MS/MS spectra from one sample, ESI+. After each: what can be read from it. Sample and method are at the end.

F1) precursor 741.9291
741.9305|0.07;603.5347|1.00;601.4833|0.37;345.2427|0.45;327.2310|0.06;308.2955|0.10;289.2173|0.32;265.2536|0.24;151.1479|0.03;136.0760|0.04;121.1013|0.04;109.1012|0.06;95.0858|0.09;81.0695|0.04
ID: Fragments with one fitting formula: 109.1012 C8H13+, 95.0858 C7H11+. Eluted at 1079 s.

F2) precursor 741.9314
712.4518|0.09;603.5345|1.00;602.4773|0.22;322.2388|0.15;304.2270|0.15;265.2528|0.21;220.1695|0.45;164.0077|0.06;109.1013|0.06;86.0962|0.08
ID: Fragments with one fitting formula: 109.1013 C8H13+, 86.0962 C5H12N+. Eluted at 1060 s.

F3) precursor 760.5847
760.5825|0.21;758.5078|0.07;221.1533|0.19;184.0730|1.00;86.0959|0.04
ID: C42H83NO8P+; most likely C42H82NO8P as [M+H]+. No structure assigned. Class: Glycerophospholipids. Eluted at 1098 s.
Peak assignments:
  86.0959 C5H12N+
  184.0730 C5H15NO4P+
  221.1533 C14H21O2+
  760.5825 C42H83NO8P+ precursor

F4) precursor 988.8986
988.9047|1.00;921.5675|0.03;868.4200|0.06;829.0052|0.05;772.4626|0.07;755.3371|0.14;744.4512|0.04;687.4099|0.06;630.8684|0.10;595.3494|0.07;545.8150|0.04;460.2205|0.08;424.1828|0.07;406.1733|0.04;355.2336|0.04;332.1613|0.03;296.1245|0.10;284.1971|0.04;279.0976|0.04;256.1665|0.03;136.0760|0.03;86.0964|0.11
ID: Fragments with one fitting formula: 136.0760 C8H10NO+, 86.0964 C5H12N+. Often a marker: 136.0760 (tyrosine immonium), 86.0964 (leucine or isoleucine immonium); isomers are possible. Eluted at 1079 s.

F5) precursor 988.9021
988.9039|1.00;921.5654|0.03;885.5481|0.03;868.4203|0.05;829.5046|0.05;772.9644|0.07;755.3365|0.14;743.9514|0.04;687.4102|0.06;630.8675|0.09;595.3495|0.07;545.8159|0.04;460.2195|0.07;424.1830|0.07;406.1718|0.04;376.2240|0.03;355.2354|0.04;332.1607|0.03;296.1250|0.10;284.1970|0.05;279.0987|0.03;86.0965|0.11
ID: Fragments with one fitting formula: 86.0965 C5H12N+. Often a marker: 86.0965 (leucine or isoleucine immonium); isomers are possible. Eluted at 1078 s.

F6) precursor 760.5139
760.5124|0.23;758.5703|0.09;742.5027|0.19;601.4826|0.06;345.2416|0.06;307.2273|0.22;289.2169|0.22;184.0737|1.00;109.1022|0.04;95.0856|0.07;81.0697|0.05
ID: Ion formula probably C40H75NO10P+. A better scan would help confirm this. Eluted at 1053 s.
Peak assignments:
  81.0697 C6H9+
  95.0856 C7H11+
  184.0737 C5H15NO4P+
  307.2273 C19H31O3+
  345.2416 C22H33O3+
  601.4826 C38H65O5+
  742.5027 C40H73NO9P+
  760.5124 C40H75NO10P+ precursor

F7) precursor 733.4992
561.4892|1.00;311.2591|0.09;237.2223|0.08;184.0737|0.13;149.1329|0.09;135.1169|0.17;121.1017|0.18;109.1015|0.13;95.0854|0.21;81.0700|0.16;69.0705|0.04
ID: The ion is C39H74O10P+. Eluted at 1153 s.

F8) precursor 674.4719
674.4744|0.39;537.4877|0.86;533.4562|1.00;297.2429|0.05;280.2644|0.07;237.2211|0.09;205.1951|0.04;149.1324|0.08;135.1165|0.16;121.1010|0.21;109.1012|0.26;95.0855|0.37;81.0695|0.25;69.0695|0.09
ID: Fragments with one fitting formula: 149.1324 C11H17+, 135.1165 C10H15+, 121.1010 C9H13+, 109.1012 C8H13+, 95.0855 C7H11+, 81.0695 C6H9+, 69.0695 C5H9+. Eluted at 1183 s.

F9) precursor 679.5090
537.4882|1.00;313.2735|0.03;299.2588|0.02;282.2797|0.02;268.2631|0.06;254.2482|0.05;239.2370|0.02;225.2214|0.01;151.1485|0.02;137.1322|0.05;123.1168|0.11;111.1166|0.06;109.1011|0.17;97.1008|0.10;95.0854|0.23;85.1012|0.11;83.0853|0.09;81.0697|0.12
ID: Ion formula probably C36H73NO8P+. The selected precursor is its M+1 isotope peak. Eluted at 1191 s.

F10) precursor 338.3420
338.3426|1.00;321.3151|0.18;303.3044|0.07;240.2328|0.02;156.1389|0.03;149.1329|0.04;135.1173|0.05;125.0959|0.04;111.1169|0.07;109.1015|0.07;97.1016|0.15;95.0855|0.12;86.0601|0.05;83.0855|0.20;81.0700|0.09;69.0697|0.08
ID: Tentatively the lipid FA 22:1 amide (C22H43NO, [M+H]+). Eluted at 1143 s.
Peak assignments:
  69.0697 C5H9+
  81.0700 C6H9+
  83.0855 C6H11+
  86.0601 C4H8NO+
  95.0855 C7H11+
  97.1016 C7H13+
  109.1015 C8H13+
  111.1169 C8H15+
  125.0959 C8H13O+
  135.1173 C10H15+
  149.1329 C11H17+
  156.1389 C9H18NO+
  240.2328 C15H30NO+
  303.3044 C22H39+
  321.3151 C22H41O+
  338.3426 C22H44NO+ precursor

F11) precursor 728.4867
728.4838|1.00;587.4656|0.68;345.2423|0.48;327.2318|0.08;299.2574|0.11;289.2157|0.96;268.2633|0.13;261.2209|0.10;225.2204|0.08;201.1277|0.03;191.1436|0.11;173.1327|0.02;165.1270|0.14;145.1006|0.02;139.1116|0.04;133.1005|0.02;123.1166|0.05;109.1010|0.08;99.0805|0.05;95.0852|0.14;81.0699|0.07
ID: Losses from the precursor: C2H8NO4P to 587.4656. Candidate ion formulas, none certain: C39H71NO9P+ 0.66. If right, neutral C39H70NO9P, [M+H]+. Under C39H71NO9P+: fragments: 587.4656 C37H63O5+, 345.2423 C22H33O3+, 327.2318 C22H31O2+, 299.2574 C18H35O3+, 289.2157 C19H29O2+, 268.2633 C17H34NO+, 261.2209 C18H29O+, 225.2204 C15H29O+, 191.1436 C13H19O+, 165.1270 C11H17O+, 139.1116 C9H15O+, 123.1166 C9H15+, 109.1010 C8H13+, 99.0805 C6H11O+, 95.0852 C7H11+, 81.0699 C6H9+. Eluted at 1039 s.

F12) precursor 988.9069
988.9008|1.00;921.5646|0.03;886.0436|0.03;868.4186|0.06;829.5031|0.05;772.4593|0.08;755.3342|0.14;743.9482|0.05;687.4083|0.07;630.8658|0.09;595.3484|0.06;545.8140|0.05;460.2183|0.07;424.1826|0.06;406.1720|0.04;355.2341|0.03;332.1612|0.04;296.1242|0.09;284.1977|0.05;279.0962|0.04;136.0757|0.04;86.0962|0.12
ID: Fragments with one fitting formula: 136.0757 C8H10NO+, 86.0962 C5H12N+. Often a marker: 136.0757 (tyrosine immonium), 86.0962 (leucine or isoleucine immonium); isomers are possible. Eluted at 1062 s.

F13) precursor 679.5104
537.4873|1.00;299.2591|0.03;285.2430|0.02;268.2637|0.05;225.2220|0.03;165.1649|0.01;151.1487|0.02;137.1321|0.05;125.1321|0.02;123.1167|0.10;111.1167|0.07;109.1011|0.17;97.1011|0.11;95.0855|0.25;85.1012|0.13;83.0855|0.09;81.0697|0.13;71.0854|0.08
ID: The ion is C36H73NO8P+. The selected precursor is its M+1 isotope peak. Eluted at 1207 s.

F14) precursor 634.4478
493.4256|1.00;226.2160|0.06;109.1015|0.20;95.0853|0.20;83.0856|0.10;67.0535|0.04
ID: Fragments with one fitting formula: 109.1015 C8H13+, 95.0853 C7H11+, 83.0856 C6H11+. Candidate ion formulas, none certain: C40H60NO5+ 0.28. Eluted at 1112 s.

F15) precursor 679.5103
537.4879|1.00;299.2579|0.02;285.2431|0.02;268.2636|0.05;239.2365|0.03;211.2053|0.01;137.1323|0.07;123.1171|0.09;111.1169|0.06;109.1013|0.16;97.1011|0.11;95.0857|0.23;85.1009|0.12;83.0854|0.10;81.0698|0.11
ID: The ion is C36H73NO8P+. Class: Glycerophospholipids. The selected precursor is its M+1 isotope peak. Eluted at 1194 s.

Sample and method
Organism or sample type: Alteromonas
Acquired on: impact II
Strain: Cnat-2-8
Extract: Lyophilized
Medium: agar
Study: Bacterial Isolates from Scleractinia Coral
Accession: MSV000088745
